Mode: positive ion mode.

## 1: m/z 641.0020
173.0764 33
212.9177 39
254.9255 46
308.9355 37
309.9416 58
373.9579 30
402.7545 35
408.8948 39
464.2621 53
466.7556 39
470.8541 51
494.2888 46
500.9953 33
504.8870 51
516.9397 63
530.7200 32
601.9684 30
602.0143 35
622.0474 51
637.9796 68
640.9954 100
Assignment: Likely inorganic or metal-containing ion. (p = 0.65). RT 0.6 min.

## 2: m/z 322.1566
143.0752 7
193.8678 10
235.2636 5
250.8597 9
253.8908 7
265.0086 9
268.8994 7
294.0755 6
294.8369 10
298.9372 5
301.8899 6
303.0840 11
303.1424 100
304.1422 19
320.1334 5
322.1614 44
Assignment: Ion formula probably C19H20N3O2+. This scan alone may not settle the call. RT 2.0 min.

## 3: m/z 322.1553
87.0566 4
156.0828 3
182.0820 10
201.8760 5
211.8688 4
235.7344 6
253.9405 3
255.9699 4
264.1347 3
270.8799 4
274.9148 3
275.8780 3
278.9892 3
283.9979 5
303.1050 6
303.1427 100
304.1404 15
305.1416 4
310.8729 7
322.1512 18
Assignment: Ion formula probably C19H20N3O2+. This scan alone may not settle the call. RT 2.0 min.

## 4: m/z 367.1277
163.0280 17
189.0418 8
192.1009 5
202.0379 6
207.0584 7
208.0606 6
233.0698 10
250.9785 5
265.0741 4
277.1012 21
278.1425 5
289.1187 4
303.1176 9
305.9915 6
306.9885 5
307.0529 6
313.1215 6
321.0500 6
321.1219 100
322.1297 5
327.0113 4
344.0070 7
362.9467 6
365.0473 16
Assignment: C18H18F3N2O3+; most likely C18H17F3N2O3 as [M+H]+. No structure assigned. This scan alone may not settle the call. (p = 0.80). RT 2.1 min.
Assigned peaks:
  192.1009 = C11H14NO2+
  207.0584 = C7H9F2N2O3+
  233.0698 = C15H9N2O+
  277.1012 = C16H15F2O2+ loss of C2H3FN2O
  303.1176 = C18H17F2O2+ loss of HFN2O
  321.1219 = C17H16F3N2O+ loss of CH2O2
Candidates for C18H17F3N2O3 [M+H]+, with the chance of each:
  Ridogrel, O=C(O)CCCCON=C(c1cccnc1)c1cccc(C(F)(F)F)c1, p=25%
  something else, p=75%

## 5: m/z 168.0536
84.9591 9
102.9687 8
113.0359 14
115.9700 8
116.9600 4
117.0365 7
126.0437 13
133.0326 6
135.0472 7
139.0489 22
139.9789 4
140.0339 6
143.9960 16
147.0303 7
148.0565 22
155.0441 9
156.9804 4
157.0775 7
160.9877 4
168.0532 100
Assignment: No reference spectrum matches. No confident formula. Neutral losses: C2H2O to 126.0437. By mass alone: 155.0441 C6H7N2O3+, 140.0339 C6H6NO3+. RT 2.2 min.

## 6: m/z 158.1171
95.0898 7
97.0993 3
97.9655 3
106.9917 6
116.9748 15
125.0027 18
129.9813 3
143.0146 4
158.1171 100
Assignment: Ion formula probably C8H16NO2+. This scan alone may not settle the call. RT 2.2 min.

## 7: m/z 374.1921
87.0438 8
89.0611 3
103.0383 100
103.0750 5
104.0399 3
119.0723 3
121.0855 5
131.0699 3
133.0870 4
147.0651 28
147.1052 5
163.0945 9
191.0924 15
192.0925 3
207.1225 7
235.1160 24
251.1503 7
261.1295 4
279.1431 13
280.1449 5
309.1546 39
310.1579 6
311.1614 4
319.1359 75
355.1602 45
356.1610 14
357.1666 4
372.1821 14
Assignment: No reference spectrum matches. No confident formula. By mass alone: 121.0855 C5H13O3+, 103.0383 C4H7O3+, 87.0438 C4H7O2+. RT 2.4 min.

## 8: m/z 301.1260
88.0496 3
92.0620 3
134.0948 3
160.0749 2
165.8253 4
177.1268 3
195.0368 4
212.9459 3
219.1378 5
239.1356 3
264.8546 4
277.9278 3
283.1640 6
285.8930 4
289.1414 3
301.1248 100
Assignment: Ion formula probably C12H22NaO7+. Another ion of the same compound would help confirm this. RT 2.4 min.

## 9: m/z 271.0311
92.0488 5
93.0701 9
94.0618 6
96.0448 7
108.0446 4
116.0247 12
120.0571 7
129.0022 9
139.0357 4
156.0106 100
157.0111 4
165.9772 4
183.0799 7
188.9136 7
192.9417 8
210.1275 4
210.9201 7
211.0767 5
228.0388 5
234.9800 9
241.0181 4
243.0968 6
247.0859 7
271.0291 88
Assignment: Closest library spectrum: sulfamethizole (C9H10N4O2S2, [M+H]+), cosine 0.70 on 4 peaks; too weak to name it. Formula candidates: C11H12ClN2O2S+ 0.10; C9H11N4O2S2+ 0.08. By mass alone: 96.0448 C5H6NO+, 92.0488 C6H6N+. RT 2.4 min.

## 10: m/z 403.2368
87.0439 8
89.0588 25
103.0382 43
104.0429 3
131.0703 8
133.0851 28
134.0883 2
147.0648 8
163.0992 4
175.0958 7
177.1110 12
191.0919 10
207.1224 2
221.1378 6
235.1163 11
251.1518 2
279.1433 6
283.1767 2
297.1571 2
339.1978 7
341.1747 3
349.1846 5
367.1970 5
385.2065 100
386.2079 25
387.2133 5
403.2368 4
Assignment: Probably not a sample metabolite as such: magnesium adduct ion, MgC14H36N4O6Na+. (p = 0.73). RT 2.5 min.

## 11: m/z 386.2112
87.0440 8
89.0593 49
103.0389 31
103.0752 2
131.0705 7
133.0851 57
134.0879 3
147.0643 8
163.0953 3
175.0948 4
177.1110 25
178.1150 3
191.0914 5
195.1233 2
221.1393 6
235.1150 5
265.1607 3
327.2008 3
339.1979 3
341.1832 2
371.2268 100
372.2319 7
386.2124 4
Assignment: Probably not a sample metabolite as such: magnesium adduct ion, MgC13H34N2O9+. This scan alone may not settle the call. (p = 0.73). RT 2.5 min.

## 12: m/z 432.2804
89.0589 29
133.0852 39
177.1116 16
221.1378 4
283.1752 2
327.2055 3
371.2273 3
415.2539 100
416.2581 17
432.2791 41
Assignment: [M+NH4]+ of C18H38O10, probably Nonaethylene glycol, OCCOCCOCCOCCOCCOCCOCCOCCOCCO. Likely class: Organooxygen compounds. (p = 0.87). RT 2.6 min.
Assigned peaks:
  89.0589 = C4H9O2+ (piece *CCOCCO)
  133.0852 = C6H13O3+ (piece *CCOCCOCCO)
  177.1116 = C8H17O4+ (piece *CCOCCOCCOCCO)
  415.2539 = C18H39O10+ loss of NH3
  432.2791 = precursor
Candidates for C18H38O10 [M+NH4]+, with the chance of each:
  Nonaethylene glycol, OCCOCCOCCOCCOCCOCCOCCOCCOCCO, p=87%
  something else, p=13%

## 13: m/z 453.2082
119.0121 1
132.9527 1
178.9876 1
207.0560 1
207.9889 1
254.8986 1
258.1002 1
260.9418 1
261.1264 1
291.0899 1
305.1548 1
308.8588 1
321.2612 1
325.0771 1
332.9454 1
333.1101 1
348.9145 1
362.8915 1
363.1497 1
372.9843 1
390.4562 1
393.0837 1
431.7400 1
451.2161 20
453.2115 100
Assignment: Ion formula probably C18H38KO10+. Another ion of the same compound would help confirm this. RT 2.6 min.

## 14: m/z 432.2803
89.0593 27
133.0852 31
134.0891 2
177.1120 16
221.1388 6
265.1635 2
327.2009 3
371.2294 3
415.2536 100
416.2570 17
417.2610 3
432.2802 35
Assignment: [M+NH4]+ of C18H38O10, probably Nonaethylene glycol, OCCOCCOCCOCCOCCOCCOCCOCCOCCO. Likely class: Organooxygen compounds. (p = 0.87). RT 2.6 min.
Assigned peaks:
  89.0593 = C4H9O2+ (piece *CCOCCO)
  133.0852 = C6H13O3+ (piece *CCOCCOCCO)
  177.1120 = C8H17O4+ (piece *CCOCCOCCOCCO)
  221.1388 = C10H21O5+ (piece *CCOCCOCCOCCOCCO)
  415.2536 = C18H39O10+ loss of NH3
  432.2802 = precursor
Candidates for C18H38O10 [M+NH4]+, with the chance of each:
  Nonaethylene glycol, OCCOCCOCCOCCOCCOCCOCCOCCOCCO, p=87%
  something else, p=13%

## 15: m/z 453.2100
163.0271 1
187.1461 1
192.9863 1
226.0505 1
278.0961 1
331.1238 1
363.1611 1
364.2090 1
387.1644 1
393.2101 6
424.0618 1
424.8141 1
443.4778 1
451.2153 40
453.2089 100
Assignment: The ion is C18H38KO10+. Another ion of the same compound would help confirm this. RT 2.6 min.

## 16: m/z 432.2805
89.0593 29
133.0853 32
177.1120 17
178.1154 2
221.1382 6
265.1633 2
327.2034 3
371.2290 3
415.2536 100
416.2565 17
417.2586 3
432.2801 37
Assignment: [M+NH4]+ of C18H38O10, probably Nonaethylene glycol, OCCOCCOCCOCCOCCOCCOCCOCCOCCO. (p = 0.87). RT 2.6 min.
Assigned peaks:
  89.0593 = C4H9O2+ (piece *CCOCCO)
  133.0853 = C6H13O3+ (piece *CCOCCOCCO)
  177.1120 = C8H17O4+ (piece *CCOCCOCCOCCO)
  221.1382 = C10H21O5+ (piece *CCOCCOCCOCCOCCO)
  415.2536 = C18H39O10+ loss of NH3
  432.2801 = precursor
Candidates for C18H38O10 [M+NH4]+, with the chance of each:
  Nonaethylene glycol, OCCOCCOCCOCCOCCOCCOCCOCCOCCO, p=87%
  something else, p=13%

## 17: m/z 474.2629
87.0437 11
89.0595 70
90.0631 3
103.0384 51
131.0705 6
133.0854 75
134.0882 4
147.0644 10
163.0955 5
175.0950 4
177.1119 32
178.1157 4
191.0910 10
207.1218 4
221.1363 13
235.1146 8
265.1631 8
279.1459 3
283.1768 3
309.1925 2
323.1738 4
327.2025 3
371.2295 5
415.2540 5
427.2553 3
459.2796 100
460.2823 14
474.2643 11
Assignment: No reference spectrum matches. No confident formula. By mass alone: 131.0705 C6H11O3+, 103.0384 C4H7O3+, 89.0595 C4H9O2+, 87.0437 C4H7O2+. Often a marker: 89.0595 (polyethylene glycol unit); isomers are possible. RT 2.7 min.

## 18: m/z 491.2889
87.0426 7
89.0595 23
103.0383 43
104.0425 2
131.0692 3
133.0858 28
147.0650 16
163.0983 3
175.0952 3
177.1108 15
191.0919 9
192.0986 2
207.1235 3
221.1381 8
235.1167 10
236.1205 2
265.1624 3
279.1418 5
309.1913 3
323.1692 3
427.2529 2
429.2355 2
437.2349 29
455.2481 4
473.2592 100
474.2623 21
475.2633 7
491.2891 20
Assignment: Ion formula probably C28H44O5P+. This spectrum alone may not be enough to confirm it. RT 2.8 min.

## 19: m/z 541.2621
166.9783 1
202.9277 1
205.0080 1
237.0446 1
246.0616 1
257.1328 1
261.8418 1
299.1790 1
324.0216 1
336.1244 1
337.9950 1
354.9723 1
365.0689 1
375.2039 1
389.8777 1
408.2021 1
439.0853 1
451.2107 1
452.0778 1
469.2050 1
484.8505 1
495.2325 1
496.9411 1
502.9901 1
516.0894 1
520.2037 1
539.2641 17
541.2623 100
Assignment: Ion formula probably C22H46KO12+. Another ion of the same compound would help confirm this. RT 2.8 min.

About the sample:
Organism: Homo sapiens
MS platform: maXis impact HD
This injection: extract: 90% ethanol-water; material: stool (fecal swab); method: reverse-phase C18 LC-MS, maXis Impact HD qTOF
Study: American Gut Phase 1 - Metabolomics
